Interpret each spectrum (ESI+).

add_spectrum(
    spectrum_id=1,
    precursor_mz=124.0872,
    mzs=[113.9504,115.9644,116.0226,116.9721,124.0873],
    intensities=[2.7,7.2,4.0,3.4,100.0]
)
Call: Best ion formula, uncertain: C6H10N3+. tR 9.0 min.

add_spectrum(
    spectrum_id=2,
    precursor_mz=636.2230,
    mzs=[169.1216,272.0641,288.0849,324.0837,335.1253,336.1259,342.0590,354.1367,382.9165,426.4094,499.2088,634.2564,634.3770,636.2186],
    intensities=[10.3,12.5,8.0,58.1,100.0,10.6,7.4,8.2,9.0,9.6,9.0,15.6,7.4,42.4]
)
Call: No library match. Tentative formulas, best first: C37H34NO9+ (63% of fragment height). tR 9.0 min.

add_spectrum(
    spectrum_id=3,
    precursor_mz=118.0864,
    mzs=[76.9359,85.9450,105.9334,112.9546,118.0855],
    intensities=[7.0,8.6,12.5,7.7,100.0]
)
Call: The ion is C5H12NO2+. tR 9.1 min.

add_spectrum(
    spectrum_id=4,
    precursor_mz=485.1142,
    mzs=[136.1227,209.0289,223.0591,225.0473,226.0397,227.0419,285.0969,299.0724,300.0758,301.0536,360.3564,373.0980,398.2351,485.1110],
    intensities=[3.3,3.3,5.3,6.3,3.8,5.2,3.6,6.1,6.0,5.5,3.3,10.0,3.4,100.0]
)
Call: Best ion formula, uncertain: C23H21F3N2NaO3S+. This ion alone may not settle the call. tR 9.1 min.

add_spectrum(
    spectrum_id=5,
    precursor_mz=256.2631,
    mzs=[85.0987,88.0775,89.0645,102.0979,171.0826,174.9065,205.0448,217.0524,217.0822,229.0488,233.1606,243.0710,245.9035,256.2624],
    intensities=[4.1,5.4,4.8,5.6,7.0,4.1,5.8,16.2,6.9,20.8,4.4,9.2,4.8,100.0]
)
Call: Best ion formula, uncertain: C16H34NO+. A better scan would help confirm this. tR 9.1 min.

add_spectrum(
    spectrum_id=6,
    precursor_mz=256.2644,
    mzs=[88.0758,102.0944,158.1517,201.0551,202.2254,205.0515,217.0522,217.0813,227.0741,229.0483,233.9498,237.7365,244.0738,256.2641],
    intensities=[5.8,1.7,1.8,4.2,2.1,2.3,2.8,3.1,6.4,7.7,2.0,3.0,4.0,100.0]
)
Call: Best ion formula, uncertain: C16H34NO+. A better scan would help confirm this. tR 9.1 min.

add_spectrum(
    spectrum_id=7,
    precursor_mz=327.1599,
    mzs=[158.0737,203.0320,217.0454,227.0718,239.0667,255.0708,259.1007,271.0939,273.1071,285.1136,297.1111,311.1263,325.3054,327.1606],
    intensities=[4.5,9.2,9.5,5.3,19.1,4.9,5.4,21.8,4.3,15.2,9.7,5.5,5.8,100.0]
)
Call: Fragments: 311.1263 C19H19O4+, 297.1111 C18H17O4+, 285.1136 C17H17O4+, 227.0718 C14H11O3+. Likely formula C20H22O4 ([M+H]+, ion C20H23O4+). tR 9.1 min.

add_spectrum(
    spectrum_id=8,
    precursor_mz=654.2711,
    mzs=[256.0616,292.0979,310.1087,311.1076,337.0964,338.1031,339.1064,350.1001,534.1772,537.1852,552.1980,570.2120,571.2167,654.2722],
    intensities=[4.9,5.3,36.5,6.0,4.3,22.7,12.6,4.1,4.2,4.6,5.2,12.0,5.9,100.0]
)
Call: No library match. Tentative formulas, best first: C26H44N3O16+ (93% of fragment height). tR 9.1 min.

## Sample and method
Sample origin: Citrus sinensis
MS platform: maXis 4G
Preparation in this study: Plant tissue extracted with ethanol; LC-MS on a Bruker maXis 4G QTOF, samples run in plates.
Hlb disease rating: 1
Material: Roots
Genotype: rootstock: Swingle
Health: Survivor
Strain: Hamlin
Title: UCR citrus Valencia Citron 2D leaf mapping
